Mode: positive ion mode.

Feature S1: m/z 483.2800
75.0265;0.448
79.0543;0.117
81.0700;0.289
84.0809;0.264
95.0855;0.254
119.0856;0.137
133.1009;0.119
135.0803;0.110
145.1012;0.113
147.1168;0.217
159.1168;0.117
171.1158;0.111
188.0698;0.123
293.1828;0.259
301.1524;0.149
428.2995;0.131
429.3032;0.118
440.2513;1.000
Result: Low-mass fragments fit 159.1168 C12H15+, 147.1168 C11H15+, 145.1012 C11H13+, 135.0803 C9H11O+, 133.1009 C10H13+, 119.0856 C9H11+, 95.0855 C7H11+, 84.0809 C5H10N+, 81.0700 C6H9+, 79.0543 C6H7+. Often a marker: 84.0809 (lysine or pipecolate immonium); isomers are possible. Eluted at 4.7 min.

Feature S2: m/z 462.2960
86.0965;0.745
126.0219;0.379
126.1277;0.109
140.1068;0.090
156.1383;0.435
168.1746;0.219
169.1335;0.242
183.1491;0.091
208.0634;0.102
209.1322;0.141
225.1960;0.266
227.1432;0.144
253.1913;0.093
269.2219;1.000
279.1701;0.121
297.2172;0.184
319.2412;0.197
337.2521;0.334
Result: C25H40N3O5+; most likely C25H39N3O5 as [M+H]+. No structure assigned. A better scan would help confirm this. Eluted at 4.7 min.
Annotated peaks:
86.0965: C5H12N+
126.1277: C8H16N+
140.1068: C8H14NO+
156.1383: C9H18NO+
168.1746: C11H22N+
169.1335: C9H17N2O+
183.1491: C10H19N2O+
208.0634: C13H8N2O+•
209.1322: C16H17+
225.1960: C13H25N2O+
227.1432: C16H19O+
253.1913: C14H25N2O2+
269.2219: C15H29N2O2+
279.1701: C15H23N2O3+
297.2172: C16H29N2O3+
319.2412: C24H31+
337.2521: C24H33O+

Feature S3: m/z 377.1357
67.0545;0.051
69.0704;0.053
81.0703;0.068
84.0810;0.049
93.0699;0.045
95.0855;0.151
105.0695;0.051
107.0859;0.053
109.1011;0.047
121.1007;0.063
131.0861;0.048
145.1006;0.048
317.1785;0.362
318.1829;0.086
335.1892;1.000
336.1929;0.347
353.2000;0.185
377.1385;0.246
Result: Composition C21H22NaO5+; not identified further. A better scan would help confirm this. Some main peaks are unassigned, so the spectrum may be mixed. Eluted at 4.7 min.

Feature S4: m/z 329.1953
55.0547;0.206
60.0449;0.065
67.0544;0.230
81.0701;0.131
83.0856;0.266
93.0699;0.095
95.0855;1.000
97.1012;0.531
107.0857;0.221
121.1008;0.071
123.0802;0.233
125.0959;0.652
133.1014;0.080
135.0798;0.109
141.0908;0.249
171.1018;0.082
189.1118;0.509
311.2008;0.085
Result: C17H29O6+; most likely C17H28O6 as [M+H]+. No structure assigned. Eluted at 4.7 min.
Annotated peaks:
55.0547: C4H7+
67.0544: C5H7+
81.0701: C6H9+
83.0856: C6H11+
93.0699: C7H9+
95.0855: C7H11+
97.1012: C7H13+
107.0857: C8H11+
121.1008: C9H13+
123.0802: C8H11O+
125.0959: C8H13O+
133.1014: C10H13+
135.0798: C9H11O+
141.0908: C8H13O2+
171.1018: C9H15O3+
189.1118: C9H17O4+

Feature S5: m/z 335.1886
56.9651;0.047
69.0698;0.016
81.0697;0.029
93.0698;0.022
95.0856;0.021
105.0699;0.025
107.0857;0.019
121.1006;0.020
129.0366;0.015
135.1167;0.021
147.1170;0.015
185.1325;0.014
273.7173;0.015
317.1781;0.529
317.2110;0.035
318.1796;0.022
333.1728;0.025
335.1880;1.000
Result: Ion formula probably C19H28ClN2O+. A better scan would help confirm this. Eluted at 4.8 min.
Annotated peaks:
81.0697: C6H9+
93.0698: C7H9+
105.0699: C8H9+
135.1167: C10H15+
317.1781: C19H26ClN2+ (H2O lost)
335.1880: C19H28ClN2O+ (precursor)

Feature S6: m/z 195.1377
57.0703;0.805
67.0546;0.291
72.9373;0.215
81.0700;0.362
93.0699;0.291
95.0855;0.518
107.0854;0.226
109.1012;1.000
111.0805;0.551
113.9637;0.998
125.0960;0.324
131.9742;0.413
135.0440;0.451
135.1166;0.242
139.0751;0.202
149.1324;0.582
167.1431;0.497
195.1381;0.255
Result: C12H19O2+; most likely C12H18O2 as [M+H]+. No structure assigned. Eluted at 4.8 min.
Annotated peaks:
57.0703: C4H9+
67.0546: C5H7+
81.0700: C6H9+
93.0699: C7H9+
95.0855: C7H11+
107.0854: C8H11+ (C4H8O2 lost)
109.1012: C8H13+ (C4H6O2 lost)
111.0805: C7H11O+ (C5H8O lost)
125.0960: C8H13O+ (C4H6O lost)
135.1166: C10H15+ (C2H4O2 lost)
139.0751: C8H11O2+ (C4H8 lost)
149.1324: C11H17+ (CH2O2 lost)
167.1431: C11H19O+ (CO lost)
195.1381: C12H19O2+ (precursor)

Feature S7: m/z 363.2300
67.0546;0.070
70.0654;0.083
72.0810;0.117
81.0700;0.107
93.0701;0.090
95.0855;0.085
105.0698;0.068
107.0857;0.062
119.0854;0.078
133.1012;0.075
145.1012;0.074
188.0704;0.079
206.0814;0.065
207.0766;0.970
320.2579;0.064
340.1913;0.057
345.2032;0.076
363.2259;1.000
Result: Low-mass fragments fit 145.1012 C11H13+, 133.1012 C10H13+, 119.0854 C9H11+, 107.0857 C8H11+, 105.0698 C8H9+, 95.0855 C7H11+, 93.0701 C7H9+, 81.0700 C6H9+, 72.0810 C4H10N+, 70.0654 C4H8N+, 67.0546 C5H7+. Eluted at 4.8 min.

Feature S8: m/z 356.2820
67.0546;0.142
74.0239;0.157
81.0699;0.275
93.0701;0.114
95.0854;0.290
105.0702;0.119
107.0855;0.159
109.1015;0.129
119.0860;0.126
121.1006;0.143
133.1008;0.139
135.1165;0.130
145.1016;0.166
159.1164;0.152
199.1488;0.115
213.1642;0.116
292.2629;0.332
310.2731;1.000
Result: Low-mass fragments fit 145.1016 C11H13+, 135.1165 C10H15+, 133.1008 C10H13+, 121.1006 C9H13+, 119.0860 C9H11+, 109.1015 C8H13+, 107.0855 C8H11+, 105.0702 C8H9+, 95.0854 C7H11+, 93.0701 C7H9+, 81.0699 C6H9+, 74.0239 C2H4NO2+, 67.0546 C5H7+. Eluted at 4.8 min.

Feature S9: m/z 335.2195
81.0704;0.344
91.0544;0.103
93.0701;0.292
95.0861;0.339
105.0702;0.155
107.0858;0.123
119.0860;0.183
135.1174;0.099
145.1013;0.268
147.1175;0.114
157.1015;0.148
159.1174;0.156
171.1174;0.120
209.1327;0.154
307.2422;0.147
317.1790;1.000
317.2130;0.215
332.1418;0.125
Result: Composition C18H32NaO4+; not identified further. Another ion of the same compound would help confirm this. Eluted at 4.8 min.
Annotated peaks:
81.0704: C6H9+
91.0544: C7H7+
93.0701: C7H9+
95.0861: C7H11+
105.0702: C8H9+
107.0858: C8H11+
119.0860: C9H11+
135.1174: C10H15+
145.1013: C11H13+
147.1175: C11H15+
157.1015: C12H13+
159.1174: C12H15+
171.1174: C13H15+

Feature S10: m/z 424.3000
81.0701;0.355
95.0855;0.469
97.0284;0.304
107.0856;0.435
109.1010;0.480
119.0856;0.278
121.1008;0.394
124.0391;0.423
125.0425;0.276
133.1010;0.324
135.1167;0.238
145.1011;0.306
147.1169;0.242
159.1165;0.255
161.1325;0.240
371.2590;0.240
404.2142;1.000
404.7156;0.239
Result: Low-mass fragments fit 161.1325 C12H17+, 159.1165 C12H15+, 147.1169 C11H15+, 145.1011 C11H13+, 135.1167 C10H15+, 133.1010 C10H13+, 124.0391 C6H6NO2+, 121.1008 C9H13+, 119.0856 C9H11+, 109.1010 C8H13+, 107.0856 C8H11+, 97.0284 C5H5O2+, 95.0855 C7H11+, 81.0701 C6H9+. Eluted at 4.8 min.

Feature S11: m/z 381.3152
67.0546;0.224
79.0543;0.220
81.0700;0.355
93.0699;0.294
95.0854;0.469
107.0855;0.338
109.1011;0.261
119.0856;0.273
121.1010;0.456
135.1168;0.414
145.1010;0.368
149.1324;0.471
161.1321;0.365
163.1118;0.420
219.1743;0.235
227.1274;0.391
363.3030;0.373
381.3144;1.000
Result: Ion formula probably C27H41O+. Class: Steroids and steroid derivatives. A better scan would help confirm this. Eluted at 4.8 min.
Candidates, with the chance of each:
CC(C=CC1CC1C)C1CCC2C3=CC=C4CC(O)CCC4(C)C3CCC21C as [M+H]+ (0.04)
C=C(C)CC=CC(C)C1CCC2C3=CC=C4CC(O)CCC4(C)C3CCC21C as [M+H]+ (0.04)
Secalciferol, C=C1CCC(O)CC1=CC=C1CCCC2(C)C1CCC2C(C)CCC(O)C(C)(C)O as [M+H-2H2O]+ (0.04)
CC(CCC(O)C(C)(C)O)C1CCC2C3=CC=C4CC(O)CCC4(C)C3CCC21C as [M+H-2H2O]+ (0.03)
none of these (0.85)
Annotated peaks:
67.0546: C5H7+
79.0543: C6H7+
81.0700: C6H9+
93.0699: C7H9+
95.0854: C7H11+
107.0855: C8H11+
109.1011: C8H13+
119.0856: C9H11+
121.1010: C9H13+
135.1168: C10H15+
145.1010: C11H13+
149.1324: C11H17+
161.1321: C12H17+
163.1118: C11H15O+
219.1743: C15H23O+
363.3030: C27H39+ (H2O lost)
381.3144: C27H41O+ (precursor)

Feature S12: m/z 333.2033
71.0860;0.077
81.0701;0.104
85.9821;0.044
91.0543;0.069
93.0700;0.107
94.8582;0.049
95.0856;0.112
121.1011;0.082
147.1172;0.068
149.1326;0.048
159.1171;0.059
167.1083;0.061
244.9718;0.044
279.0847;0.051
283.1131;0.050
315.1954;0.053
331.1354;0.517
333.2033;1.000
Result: Ion formula probably C18H30NaO4+. A better scan would help confirm this. Eluted at 4.8 min.
Annotated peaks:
71.0860: C5H11+
81.0701: C6H9+
91.0543: C7H7+
93.0700: C7H9+
95.0856: C7H11+
121.1011: C9H13+
147.1172: C11H15+
149.1326: C11H17+
159.1171: C12H15+
333.2033: C18H30NaO4+ (precursor)

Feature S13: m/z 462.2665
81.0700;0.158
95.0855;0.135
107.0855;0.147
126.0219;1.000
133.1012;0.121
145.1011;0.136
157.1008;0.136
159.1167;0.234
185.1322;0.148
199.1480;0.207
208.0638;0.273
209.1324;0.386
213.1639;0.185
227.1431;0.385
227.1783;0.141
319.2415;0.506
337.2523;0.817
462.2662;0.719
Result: Ion formula probably C26H40NO4S+. Eluted at 4.9 min.
Annotated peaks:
81.0700: C6H9+
95.0855: C7H11+
107.0855: C8H11+
126.0219: C2H8NO3S+
133.1012: C10H13+
145.1011: C11H13+
157.1008: C12H13+
159.1167: C12H15+
185.1322: C14H17+
199.1480: C15H19+
208.0638: C7H14NO4S+
209.1324: C16H17+
213.1639: C16H21+
227.1431: C16H19O+
227.1783: C17H23+
319.2415: C24H31+
337.2523: C24H33O+
462.2662: C26H40NO4S+ (precursor)

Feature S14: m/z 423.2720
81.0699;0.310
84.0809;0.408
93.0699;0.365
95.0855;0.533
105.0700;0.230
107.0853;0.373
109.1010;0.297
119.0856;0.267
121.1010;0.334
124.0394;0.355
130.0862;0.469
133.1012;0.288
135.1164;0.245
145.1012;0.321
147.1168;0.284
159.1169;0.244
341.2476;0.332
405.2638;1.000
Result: Low-mass fragments fit 159.1169 C12H15+, 147.1168 C11H15+, 145.1012 C11H13+, 135.1164 C10H15+, 133.1012 C10H13+, 130.0862 C6H12NO2+, 124.0394 C6H6NO2+, 121.1010 C9H13+, 119.0856 C9H11+, 109.1010 C8H13+, 107.0853 C8H11+, 105.0700 C8H9+, 95.0855 C7H11+, 93.0699 C7H9+, 84.0809 C5H10N+, 81.0699 C6H9+. Often a marker: 84.0809 (lysine or pipecolate immonium); isomers are possible. Eluted at 4.9 min.

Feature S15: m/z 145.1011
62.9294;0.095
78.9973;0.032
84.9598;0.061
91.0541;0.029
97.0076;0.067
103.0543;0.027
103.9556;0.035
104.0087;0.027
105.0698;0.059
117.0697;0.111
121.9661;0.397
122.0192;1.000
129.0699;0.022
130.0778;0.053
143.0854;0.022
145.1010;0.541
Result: Composition C11H13+; not identified further. A better scan would help confirm this. Some main peaks are unassigned, so the spectrum may be mixed. Eluted at 4.9 min.

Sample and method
Source: Mus musculus
Mass spectrometer: Q Exactive
Time: necropsy
Strain: C57BL/6N
Material: stool
Latitude and longitude as deposited: 42.06 N, 87.67 W
Treatment: BBS (control)
Method: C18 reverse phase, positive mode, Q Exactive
Sleep: ad libitum
Extract: methanol-water (1:1)
Data set: ONR Primary - Stool
